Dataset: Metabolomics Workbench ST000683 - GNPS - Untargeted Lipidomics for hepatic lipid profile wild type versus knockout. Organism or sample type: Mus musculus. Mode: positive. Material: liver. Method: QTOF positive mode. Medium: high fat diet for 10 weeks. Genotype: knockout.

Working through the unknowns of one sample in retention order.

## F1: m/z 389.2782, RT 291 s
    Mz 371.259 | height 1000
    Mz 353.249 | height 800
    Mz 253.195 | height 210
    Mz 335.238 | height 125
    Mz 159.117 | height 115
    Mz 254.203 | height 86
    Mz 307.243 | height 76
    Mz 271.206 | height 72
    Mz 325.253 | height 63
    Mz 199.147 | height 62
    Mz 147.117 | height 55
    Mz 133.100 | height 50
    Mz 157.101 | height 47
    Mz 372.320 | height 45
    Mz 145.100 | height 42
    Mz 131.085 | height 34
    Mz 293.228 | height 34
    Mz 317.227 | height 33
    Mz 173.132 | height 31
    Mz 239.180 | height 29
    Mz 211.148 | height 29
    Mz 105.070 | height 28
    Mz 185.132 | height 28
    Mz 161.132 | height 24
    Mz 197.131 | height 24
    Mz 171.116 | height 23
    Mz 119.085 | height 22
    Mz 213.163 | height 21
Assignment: Low-mass fragments fit 159.117 C12H15+, 147.117 C11H15+.

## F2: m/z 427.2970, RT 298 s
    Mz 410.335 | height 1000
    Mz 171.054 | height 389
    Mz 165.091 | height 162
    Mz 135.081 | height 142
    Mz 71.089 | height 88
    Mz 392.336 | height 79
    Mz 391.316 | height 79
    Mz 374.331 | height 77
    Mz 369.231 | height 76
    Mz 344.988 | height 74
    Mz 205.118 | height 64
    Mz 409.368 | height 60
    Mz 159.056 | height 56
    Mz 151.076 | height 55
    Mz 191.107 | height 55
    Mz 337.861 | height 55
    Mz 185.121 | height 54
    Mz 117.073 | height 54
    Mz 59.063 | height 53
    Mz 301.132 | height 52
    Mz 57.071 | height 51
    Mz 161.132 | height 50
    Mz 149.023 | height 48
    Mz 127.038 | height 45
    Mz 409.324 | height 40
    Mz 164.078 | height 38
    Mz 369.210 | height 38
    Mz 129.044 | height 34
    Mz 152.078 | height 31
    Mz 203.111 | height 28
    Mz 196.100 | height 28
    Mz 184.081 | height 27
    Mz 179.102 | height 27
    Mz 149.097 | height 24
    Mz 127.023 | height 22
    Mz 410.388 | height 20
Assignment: Low-mass fragments fit 151.076 C9H11O2+, 135.081 C9H11O+, 57.071 C4H9+.

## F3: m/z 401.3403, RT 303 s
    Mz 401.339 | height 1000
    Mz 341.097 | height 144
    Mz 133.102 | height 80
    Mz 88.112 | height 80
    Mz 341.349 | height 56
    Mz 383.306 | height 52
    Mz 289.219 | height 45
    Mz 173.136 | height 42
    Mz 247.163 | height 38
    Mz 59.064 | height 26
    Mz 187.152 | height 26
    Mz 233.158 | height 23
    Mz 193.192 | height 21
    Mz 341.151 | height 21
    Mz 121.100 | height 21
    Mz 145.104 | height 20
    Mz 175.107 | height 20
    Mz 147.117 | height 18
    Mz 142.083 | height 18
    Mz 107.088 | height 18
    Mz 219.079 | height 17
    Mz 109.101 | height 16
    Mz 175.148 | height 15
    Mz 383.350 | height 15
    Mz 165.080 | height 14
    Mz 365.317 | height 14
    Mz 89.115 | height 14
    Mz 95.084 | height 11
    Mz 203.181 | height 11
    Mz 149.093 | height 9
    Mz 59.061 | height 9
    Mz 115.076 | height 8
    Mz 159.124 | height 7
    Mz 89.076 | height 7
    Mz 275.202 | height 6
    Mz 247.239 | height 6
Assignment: Tentative composition C27H45O2+.

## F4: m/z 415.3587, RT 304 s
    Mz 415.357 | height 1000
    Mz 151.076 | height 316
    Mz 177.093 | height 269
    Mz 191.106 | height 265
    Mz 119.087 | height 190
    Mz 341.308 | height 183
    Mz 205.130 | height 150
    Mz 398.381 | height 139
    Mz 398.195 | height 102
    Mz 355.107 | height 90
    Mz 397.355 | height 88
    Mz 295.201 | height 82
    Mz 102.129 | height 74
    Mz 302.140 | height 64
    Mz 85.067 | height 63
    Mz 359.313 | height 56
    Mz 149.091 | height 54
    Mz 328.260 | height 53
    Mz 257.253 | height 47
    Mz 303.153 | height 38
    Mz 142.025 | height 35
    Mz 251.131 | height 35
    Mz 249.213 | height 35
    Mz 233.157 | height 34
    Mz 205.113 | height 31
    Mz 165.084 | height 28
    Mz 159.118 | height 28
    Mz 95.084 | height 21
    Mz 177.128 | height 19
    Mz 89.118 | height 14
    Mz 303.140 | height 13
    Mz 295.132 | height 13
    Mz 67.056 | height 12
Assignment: Tentative composition C28H47O2+. This spectrum alone may not be enough to confirm it.

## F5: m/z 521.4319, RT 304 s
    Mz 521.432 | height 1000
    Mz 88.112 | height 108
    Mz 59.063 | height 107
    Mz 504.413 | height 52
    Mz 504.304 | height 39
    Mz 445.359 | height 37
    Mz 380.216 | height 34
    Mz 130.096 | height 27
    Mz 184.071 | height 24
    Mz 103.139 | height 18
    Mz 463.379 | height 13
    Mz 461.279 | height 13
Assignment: Tentative composition C31H57N2O4+.

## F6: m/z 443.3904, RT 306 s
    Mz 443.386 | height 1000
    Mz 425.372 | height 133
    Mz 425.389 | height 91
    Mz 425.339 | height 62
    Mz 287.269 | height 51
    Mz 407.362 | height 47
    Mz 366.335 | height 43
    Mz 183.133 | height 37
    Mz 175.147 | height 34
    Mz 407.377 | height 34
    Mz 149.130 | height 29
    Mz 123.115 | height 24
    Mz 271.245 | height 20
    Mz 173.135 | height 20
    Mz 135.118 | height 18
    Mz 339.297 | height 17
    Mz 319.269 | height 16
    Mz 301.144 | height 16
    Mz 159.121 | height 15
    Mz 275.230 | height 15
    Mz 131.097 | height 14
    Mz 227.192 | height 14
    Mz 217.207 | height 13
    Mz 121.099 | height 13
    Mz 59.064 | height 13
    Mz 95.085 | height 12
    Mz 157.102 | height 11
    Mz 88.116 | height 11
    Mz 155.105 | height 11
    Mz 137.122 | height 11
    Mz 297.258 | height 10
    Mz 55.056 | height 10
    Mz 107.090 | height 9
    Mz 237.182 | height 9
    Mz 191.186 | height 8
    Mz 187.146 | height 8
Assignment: Low-mass fragments fit 135.118 C10H15+, 95.085 C7H11+.

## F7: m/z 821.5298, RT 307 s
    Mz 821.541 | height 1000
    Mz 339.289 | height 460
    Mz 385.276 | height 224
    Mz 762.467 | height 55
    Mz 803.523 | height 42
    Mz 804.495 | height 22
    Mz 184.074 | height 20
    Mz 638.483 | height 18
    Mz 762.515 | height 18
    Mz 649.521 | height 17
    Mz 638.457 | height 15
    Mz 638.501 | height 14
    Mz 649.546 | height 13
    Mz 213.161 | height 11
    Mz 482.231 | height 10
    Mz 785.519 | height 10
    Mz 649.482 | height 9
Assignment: Tentative composition C46H78O10P+.

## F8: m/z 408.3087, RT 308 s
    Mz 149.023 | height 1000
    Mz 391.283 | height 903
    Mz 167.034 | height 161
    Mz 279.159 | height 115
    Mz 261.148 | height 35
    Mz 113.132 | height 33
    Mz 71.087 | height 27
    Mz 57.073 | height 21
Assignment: Neutral losses: NH3 to 391.283. Ion C24H42NO4+, likely [M+NH4]+ of C24H38O4; structure open. Class: Benzene and substituted derivatives. Confidence 0.87.
Candidates for C24H38O4 [M+NH4]+, with the chance of each: Bis(2-ethylhexyl) terephthalate, CCCCC(CC)COC(=O)c1ccc(C(=O)OCC(CC)CCCC)cc1 0.30; bis(2-ethylhexyl) benzene-1,3-dicarboxylate, CCCCC(CC)COC(=O)c1cccc(C(=O)OCC(CC)CCCC)c1 0.09; dioctyl benzene-1,4-dicarboxylate, CCCCCCCCOC(=O)c1ccc(C(=O)OCCCCCCCC)cc1 0.06; bis(6-methylheptyl) benzene-1,3-dicarboxylate, CC(C)CCCCCOC(=O)c1cccc(C(=O)OCCCCCC(C)C)c1 0.04; dioctyl benzene-1,3-dicarboxylate, CCCCCCCCOC(=O)c1cccc(C(=O)OCCCCCCCC)c1 0.04; something else 0.47

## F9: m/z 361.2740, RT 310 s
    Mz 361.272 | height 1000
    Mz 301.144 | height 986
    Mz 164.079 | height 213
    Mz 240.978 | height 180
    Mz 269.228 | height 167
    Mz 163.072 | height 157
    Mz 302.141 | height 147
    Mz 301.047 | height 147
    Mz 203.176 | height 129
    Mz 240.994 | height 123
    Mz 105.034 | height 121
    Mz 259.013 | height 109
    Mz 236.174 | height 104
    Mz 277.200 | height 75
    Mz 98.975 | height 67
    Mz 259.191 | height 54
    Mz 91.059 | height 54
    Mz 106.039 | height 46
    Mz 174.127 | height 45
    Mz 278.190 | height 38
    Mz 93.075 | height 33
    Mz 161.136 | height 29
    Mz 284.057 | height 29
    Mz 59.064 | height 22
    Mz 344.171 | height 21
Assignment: Tentative composition C23H37O3+.

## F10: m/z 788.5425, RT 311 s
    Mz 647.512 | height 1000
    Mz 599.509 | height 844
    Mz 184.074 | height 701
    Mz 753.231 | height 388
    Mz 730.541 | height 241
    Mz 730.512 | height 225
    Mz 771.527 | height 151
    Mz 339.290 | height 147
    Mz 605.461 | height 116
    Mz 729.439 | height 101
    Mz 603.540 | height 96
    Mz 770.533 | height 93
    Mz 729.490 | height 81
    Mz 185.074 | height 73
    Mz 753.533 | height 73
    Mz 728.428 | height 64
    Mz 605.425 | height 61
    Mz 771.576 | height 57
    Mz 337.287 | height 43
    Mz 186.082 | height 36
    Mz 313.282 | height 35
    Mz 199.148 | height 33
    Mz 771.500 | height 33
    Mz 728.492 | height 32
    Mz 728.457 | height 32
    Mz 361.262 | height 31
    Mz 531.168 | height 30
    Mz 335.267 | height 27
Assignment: Tentative composition C42H79NO10P+. Class: Glycerophospholipids. Confidence 0.59.

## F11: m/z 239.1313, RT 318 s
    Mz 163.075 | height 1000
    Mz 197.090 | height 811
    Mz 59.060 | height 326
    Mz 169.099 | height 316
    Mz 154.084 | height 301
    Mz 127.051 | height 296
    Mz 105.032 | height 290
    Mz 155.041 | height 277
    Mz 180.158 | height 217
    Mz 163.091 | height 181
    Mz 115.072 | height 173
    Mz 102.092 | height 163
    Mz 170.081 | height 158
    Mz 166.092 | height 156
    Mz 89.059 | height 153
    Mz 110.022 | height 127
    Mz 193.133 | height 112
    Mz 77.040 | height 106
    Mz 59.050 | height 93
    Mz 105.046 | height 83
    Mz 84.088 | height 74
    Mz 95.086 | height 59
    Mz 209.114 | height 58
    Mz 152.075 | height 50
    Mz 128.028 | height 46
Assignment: Low-mass fragments fit 89.059 C4H9O2+, 59.060 C2H7N2+, 59.050 C3H7O+.

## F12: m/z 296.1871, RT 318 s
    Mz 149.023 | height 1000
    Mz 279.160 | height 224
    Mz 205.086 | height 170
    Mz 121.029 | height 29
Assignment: Neutral losses: NH3 to 279.160. Likely Dibutyl phthalate, CCCCOC(=O)c1ccccc1C(=O)OCCCC or a close isomer (C16H22O4, [M+NH4]+). Class: Benzene and substituted derivatives. Confidence 0.90.
Candidates for C16H22O4 [M+NH4]+, with the chance of each: Dibutyl phthalate, CCCCOC(=O)c1ccccc1C(=O)OCCCC 0.45; Diisobutyl phthalate, CC(C)COC(=O)c1ccccc1C(=O)OCC(C)C 0.03; something else 0.52

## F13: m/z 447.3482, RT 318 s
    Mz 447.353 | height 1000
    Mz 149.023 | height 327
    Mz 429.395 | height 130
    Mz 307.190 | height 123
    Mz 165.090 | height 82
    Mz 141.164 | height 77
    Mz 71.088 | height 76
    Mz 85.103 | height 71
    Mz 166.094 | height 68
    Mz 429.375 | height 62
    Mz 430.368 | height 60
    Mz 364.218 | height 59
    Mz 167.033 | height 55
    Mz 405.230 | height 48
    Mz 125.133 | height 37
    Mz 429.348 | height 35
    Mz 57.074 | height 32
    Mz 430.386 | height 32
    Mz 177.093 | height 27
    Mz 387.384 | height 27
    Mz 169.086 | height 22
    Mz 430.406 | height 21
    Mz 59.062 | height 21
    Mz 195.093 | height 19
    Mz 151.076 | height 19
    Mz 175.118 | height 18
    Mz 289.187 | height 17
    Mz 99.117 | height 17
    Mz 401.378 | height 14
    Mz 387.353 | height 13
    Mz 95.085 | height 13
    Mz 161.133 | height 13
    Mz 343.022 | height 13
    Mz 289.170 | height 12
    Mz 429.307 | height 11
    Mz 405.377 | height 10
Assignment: Low-mass fragments fit 141.164 C10H21+, 125.133 C9H17+, 99.117 C7H15+.

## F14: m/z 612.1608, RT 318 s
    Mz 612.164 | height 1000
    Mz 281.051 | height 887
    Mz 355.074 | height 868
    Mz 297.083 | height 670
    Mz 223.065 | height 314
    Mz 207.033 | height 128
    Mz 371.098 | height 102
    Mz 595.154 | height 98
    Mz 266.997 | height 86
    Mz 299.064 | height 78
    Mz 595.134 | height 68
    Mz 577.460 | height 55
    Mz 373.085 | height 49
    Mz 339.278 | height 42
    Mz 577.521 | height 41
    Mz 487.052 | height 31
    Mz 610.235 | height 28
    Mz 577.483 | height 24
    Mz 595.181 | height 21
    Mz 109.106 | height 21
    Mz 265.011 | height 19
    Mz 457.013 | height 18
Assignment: Likely siloxane background ion. Confidence 0.95.

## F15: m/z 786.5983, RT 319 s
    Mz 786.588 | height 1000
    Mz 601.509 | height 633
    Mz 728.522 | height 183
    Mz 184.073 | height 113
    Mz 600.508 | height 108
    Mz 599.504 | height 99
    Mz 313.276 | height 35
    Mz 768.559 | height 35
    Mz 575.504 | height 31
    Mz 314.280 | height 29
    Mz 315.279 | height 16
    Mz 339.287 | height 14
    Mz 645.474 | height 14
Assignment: Tentative composition C44H85NO8P+. Confidence 0.65.

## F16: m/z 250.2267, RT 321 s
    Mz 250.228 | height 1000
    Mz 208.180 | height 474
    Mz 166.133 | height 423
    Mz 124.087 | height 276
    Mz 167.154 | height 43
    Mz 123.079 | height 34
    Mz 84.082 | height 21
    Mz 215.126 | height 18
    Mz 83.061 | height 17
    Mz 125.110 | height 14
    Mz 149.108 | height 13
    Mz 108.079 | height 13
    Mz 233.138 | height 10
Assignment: Neutral losses: C3H6 to 208.180. Ion C15H28N3+, likely [M+H]+ of C15H27N3; structure open. Confidence 0.87.
